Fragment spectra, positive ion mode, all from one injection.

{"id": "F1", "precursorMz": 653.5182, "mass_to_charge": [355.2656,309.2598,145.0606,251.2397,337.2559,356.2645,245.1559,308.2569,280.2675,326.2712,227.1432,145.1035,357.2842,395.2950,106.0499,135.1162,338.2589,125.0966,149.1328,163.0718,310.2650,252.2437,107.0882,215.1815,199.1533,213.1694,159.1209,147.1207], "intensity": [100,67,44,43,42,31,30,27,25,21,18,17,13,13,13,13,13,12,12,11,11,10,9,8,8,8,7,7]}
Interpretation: Best ion formula, uncertain: C42H69O5+. This ion alone may not settle the call. tR 10.1 min.

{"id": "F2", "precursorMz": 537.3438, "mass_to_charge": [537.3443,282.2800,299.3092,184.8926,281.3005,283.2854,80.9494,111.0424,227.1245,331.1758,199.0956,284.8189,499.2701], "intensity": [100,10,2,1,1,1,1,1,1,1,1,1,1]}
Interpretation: Best ion formula, uncertain: C28H50NaO8+. This ion alone may not settle the call. tR 10.1 min.

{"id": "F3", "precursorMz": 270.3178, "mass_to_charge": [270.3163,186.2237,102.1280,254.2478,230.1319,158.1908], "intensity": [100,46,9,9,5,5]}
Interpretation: Best ion formula, uncertain: C18H40N+. This scan alone may not settle the call. tR 10.2 min.

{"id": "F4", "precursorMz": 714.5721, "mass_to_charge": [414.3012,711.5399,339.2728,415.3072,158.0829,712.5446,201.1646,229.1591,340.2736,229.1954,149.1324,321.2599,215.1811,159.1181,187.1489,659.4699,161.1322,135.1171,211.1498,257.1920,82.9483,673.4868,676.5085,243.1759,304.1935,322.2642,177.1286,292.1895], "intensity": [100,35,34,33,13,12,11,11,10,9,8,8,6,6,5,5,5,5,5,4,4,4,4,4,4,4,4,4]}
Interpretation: Likely formula C44H75NO6 ([M+H]+, ion C44H76NO6+). Likely class: Steroids and steroid derivatives. This scan alone may not settle the call. (p = 0.82). tR 10.2 min.

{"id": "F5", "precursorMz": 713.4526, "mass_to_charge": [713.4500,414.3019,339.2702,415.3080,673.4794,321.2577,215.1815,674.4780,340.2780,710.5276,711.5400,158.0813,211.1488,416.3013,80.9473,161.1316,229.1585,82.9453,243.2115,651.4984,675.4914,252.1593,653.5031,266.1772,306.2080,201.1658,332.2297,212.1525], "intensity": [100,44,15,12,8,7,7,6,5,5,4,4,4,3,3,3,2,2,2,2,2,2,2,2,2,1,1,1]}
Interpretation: Best ion formula, uncertain: C36H66NaO12+. This ion alone may not settle the call. tR 10.3 min.

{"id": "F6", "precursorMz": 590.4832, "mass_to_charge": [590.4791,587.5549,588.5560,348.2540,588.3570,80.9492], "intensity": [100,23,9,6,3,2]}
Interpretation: Best ion formula, uncertain: C34H65NNaO5+. This scan alone may not settle the call. tR 10.4 min.

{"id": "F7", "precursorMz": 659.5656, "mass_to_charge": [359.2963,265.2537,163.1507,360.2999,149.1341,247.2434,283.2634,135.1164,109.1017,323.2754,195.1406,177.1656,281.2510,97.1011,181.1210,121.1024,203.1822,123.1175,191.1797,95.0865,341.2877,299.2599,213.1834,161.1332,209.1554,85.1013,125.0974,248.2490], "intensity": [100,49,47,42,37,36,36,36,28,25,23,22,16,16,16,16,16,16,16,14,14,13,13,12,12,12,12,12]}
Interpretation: Main product ions: 359.2963 C24H39O2+, 265.2537 C18H33O+. Likely formula C42H74O5 ([M+H]+, ion C42H75O5+). Likely class: Steroids and steroid derivatives. (p = 0.89). tR 10.4 min.

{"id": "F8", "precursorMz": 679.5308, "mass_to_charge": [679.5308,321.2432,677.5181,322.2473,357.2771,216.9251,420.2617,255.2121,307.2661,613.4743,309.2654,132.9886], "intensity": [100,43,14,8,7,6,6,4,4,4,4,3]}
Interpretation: Fragment formulas: 613.4743 C37H66NaO5+, 321.2432 C20H33O3+, 255.2121 C19H27+. Best ion formula, uncertain: C42H72NaO5+. (p = 0.73). tR 10.4 min.
Structure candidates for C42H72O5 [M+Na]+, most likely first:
CCCCCCC(O)CC=CCCCCCCCC(=O)OC1CCC2(C)C(CCC3C2CCC2(C)C(C(C)CCC(=O)O)CCC32)C1 (in silico) (12%)
CCCCCCC(O)CC=CCCCCCCCC(=O)OC1CC2C(CCC3CCCCC32C)C2CCC(C(C)CCC(=O)O)C12C (in silico) (6%)
something else (82%)

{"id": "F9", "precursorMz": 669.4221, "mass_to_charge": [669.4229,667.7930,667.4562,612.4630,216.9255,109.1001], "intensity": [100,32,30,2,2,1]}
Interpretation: Ion formula C34H62NaO11+; adduct and structure open. This ion alone may not settle the call. tR 10.4 min.

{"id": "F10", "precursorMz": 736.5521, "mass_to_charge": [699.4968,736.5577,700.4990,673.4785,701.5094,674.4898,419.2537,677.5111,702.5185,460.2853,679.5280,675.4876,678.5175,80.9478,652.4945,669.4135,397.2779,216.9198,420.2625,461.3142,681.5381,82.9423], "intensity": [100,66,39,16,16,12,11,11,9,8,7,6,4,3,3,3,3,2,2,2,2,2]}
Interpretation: Mass differences fit H2O + NH3 to 701.5094. Formula candidates: C39H79NO9P+, score 0.11. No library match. tR 10.5 min.

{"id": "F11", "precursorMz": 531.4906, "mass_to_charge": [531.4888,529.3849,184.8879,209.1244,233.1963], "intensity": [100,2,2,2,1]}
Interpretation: Ion formula C32H64N2NaO2+; adduct and structure open. This ion alone may not settle the call. tR 10.5 min.

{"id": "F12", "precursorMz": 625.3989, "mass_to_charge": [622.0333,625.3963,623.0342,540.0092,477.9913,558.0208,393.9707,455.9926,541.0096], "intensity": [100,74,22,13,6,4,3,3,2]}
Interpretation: Best ion formula, uncertain: C32H58NaO10+. This ion alone may not settle the call. Much of the strong signal is not assigned to this ion. tR 10.7 min.

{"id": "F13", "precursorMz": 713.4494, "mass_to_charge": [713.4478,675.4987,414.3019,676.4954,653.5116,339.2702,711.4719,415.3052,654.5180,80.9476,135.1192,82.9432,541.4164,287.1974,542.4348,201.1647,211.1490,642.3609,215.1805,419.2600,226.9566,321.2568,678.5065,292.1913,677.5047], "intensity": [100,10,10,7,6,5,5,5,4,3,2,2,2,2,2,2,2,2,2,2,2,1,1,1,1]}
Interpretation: Best ion formula, uncertain: C36H66NaO12+. This ion alone may not settle the call. tR 10.8 min.

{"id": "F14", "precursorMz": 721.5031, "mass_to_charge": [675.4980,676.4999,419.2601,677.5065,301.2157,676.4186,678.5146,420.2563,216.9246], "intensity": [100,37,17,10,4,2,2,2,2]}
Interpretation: Mass differences fit CH2O2 to 675.4980. Formula: undetermined. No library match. tR 10.8 min.

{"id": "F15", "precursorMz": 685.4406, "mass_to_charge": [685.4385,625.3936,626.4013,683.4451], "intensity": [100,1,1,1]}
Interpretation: Ion formula C42H63NaO4P+; adduct and structure open. This ion alone may not settle the call. tR 10.8 min.

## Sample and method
Organism or sample type: Homo sapiens
MS platform: maXis
Preparation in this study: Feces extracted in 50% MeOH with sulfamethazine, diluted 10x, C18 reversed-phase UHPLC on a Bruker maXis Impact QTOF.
Material: feces
Clinical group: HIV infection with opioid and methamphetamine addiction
Method: C18 RP-UHPLC, Bruker maXis Impact
Treatment: with buffer
Extract: 50% methanol
Project: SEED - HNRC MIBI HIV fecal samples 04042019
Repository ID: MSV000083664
